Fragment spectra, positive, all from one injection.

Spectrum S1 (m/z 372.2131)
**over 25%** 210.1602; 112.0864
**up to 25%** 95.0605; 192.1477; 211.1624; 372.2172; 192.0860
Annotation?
Losses from the precursor: C6H10O5 to 210.1602. Ion C17H30N3O6+, likely [M+H]+ of C17H29N3O6; structure open. Observed at 101 s.
Possible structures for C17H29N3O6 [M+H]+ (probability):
  CCCCCC(=O)NCCc1cncn1C1OC(CO)C(O)C(O)C1O (in silico): 13%
  none of these: 87%

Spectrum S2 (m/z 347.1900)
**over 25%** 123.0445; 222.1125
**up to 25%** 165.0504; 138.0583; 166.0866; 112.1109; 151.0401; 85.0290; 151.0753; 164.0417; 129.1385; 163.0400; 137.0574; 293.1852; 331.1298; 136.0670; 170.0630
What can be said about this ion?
Small ions: 129.1385 C7H17N2+, 123.0445 C7H7O2+, 85.0290 C4H5O2+. Formula: undetermined. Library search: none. Observed at 106 s.

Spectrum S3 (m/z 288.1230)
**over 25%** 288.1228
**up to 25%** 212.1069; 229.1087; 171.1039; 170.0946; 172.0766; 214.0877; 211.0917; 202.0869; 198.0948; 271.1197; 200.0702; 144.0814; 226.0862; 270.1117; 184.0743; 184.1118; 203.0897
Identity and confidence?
Losses from the precursor: H2O to 270.1117. Formula: undetermined. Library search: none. Observed at 119 s.

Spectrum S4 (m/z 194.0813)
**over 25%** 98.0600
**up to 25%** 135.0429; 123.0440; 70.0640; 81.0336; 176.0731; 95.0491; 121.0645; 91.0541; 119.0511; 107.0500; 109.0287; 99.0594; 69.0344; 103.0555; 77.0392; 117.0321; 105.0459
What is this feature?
Tentatively 1-[2-(furan-2-yl)-2-oxoethyl]pyrrolidin-2-one, O=C(CN1CCCC1=O)c1ccco1 (C10H11NO3, [M+H]+). Observed at 137 s.
Possible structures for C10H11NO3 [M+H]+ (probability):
  1-[2-(furan-2-yl)-2-oxoethyl]pyrrolidin-2-one, O=C(CN1CCCC1=O)c1ccco1: 61%
  none of these: 39%

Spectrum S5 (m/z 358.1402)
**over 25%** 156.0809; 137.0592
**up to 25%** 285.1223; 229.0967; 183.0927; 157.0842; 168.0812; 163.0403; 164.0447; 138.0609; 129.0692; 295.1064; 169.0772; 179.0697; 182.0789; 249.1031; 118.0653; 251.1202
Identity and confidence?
Losses from the precursor: C5H7NO3 to 229.0967. Ion formula probably C18H20N3O5+. Observed at 145 s.

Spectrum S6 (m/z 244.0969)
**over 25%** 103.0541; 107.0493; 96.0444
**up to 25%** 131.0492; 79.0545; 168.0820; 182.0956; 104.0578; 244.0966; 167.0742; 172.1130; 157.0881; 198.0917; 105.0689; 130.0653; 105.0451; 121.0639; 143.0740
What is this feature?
Ion C14H14NO3+, likely [M+H]+ of C14H13NO3; structure open. Observed at 161 s.
Possible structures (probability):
  3-phenyl-2-pyridin-2-yloxypropanoic acid, O=C(O)C(Cc1ccccc1)Oc1ccccn1 as [M+H]+: 15%
  2-(2-formylpyrrol-1-yl)-3-phenylpropanoic acid, O=Cc1cccn1C(Cc1ccccc1)C(=O)O as [M+H]+: 6%
  2-(3-hydroxypyridin-1-ium-1-yl)-3-phenylpropanoate, O=C(O)C(Cc1ccccc1)[n+]1cccc(O)c1 as [M]+: 4%
  3-(4-oxo-1-pyridinyl)-2-phenylpropanoic acid, O=C(O)C(Cn1ccc(=O)cc1)c1ccccc1 as [M+H]+: 4%
  none of these: 71%

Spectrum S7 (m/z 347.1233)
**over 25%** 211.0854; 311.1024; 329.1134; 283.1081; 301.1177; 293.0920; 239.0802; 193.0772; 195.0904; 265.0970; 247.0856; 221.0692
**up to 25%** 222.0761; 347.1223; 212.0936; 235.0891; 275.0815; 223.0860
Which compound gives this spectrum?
Losses from the precursor: 2 H2O to 311.1024, CH2O2 to 301.1177. Ion C17H19N2O6+, likely [M+H]+ of C17H18N2O6; structure open. Observed at 162 s.
Possible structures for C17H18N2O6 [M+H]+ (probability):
  O=C(O)c1cc2c([nH]c3ccccc32)c(C(O)CC(O)C(O)CO)n1 (in silico): 14%
  none of these: 86%

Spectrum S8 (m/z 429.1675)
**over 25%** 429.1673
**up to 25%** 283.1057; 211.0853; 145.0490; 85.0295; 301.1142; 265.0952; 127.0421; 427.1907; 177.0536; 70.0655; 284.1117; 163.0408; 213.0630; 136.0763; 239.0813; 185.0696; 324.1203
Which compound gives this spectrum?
Small ions: 136.0763 C8H10NO+, 70.0655 C4H8N+. Formula: undetermined. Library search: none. Observed at 165 s.

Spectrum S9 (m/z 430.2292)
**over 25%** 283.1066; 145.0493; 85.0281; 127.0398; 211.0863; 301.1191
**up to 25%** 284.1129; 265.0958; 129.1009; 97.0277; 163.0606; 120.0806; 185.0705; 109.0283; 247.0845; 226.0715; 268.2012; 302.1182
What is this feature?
Ion formula probably C17H36NO11+. Observed at 166 s.

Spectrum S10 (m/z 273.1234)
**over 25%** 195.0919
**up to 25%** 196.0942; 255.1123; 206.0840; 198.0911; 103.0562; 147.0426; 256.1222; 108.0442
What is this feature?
Losses from the precursor: H2O to 255.1123. Tentatively 4-(9H-Pyrido[3,4-b]indol-1-yl)-1,2,4-butanetriol, OCC(O)CC(O)c1nccc2c1[nH]c1ccccc12 (C15H16N2O3, [M+H]+). Class: Harmala alkaloids. Observed at 168 s.
Possible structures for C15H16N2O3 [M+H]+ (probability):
  4-(9H-Pyrido[3,4-b]indol-1-yl)-1,2,4-butanetriol, OCC(O)CC(O)c1nccc2c1[nH]c1ccccc12: 54%
  Cc1cnc(C(O)C(O)CO)c2[nH]c3ccccc3c12 (in silico): 3%
  none of these: 43%

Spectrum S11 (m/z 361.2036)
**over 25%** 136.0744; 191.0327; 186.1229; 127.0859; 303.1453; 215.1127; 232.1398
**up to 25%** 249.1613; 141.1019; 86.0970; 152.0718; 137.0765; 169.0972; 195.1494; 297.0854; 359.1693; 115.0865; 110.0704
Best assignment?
Small ions: 141.1019 C7H13N2O+, 115.0865 C5H11N2O+, 86.0970 C5H12N+. Formula: undetermined. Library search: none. Observed at 175 s.

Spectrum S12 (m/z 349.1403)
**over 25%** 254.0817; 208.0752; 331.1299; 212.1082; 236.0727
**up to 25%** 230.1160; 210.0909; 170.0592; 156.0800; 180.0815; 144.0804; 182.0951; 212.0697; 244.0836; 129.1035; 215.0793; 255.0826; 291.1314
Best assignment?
Losses from the precursor: H2O to 331.1299. Ion C17H21N2O6+, likely [M+H]+ of C17H20N2O6; structure open. Observed at 178 s.

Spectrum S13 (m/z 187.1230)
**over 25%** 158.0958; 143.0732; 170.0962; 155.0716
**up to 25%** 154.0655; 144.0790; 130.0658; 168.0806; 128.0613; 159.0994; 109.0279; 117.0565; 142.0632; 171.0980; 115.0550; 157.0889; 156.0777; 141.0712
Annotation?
Losses from the precursor: NH3 to 170.0962. Tentatively Tetrahydroharman, CC1NCCc2c1[nH]c1ccccc21 (C12H14N2, [M+H]+). Observed at 179 s.
Possible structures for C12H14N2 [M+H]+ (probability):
  Tetrahydroharman, CC1NCCc2c1[nH]c1ccccc21: 63%
  1-methyl-2,3,4,5-tetrahydro-1H-pyrido[4,3-b]indole, CC1NCCc2[nH]c3ccccc3c21: 6%
  none of these: 31%

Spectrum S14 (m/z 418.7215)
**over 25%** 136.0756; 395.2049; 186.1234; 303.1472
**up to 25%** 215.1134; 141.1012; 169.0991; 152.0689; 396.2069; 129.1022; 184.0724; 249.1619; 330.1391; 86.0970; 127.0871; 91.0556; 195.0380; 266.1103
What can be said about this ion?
Small ions: 136.0756 C8H10NO+, 129.1022 C6H13N2O+, 86.0970 C5H12N+. Formula: undetermined. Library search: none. Observed at 180 s.

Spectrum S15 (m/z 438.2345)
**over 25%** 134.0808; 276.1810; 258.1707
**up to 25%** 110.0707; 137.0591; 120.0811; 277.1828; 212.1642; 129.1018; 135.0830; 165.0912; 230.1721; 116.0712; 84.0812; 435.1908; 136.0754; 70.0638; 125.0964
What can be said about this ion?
Losses from the precursor: C6H10O5 to 276.1810, C6H12O6 to 258.1707. Ion formula probably C19H36NO10+. Observed at 182 s.

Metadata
Source given for the study: food metagenome
Mass spectrometer: maXis
Material: food
Method: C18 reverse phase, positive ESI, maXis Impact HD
Extract: ethanol-water
Title: GFOP - Food - Plate1-26;28
Tags: Food, Global FoodOmics, GFOP, Beverage
